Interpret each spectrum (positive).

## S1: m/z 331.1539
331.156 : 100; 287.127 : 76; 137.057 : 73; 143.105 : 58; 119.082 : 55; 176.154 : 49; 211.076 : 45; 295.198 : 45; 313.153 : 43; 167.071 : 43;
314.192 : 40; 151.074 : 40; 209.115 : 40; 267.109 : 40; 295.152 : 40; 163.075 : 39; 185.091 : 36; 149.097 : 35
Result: Composition C19H23O5+; not identified further. Much of the strong signal is not assigned to this ion. Eluted at 173 s.

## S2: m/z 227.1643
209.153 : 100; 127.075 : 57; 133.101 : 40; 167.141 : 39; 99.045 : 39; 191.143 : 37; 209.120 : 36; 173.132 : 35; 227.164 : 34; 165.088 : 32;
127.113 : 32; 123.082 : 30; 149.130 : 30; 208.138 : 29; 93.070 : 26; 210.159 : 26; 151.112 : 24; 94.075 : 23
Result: Composition C13H23O3+; not identified further. Eluted at 174 s.

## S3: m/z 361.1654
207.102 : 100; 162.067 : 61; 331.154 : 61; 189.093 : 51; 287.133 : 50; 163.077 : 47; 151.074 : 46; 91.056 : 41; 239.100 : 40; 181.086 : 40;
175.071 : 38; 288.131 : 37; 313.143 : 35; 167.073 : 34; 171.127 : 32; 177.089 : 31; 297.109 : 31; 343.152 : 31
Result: Composition C20H25O6+; not identified further. A better scan would help confirm this. Much of the strong signal is not assigned to this ion. Eluted at 175 s.

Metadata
Listed for the study as a whole: Homo sapiens, environmental samples
Instrument: maXis
Preparation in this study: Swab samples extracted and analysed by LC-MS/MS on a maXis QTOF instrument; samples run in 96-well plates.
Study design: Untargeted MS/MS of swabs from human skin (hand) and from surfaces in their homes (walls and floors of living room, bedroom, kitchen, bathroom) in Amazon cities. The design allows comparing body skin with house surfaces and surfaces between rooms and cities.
Material: house wall surface
Data set: Amazon skin and environmental samples
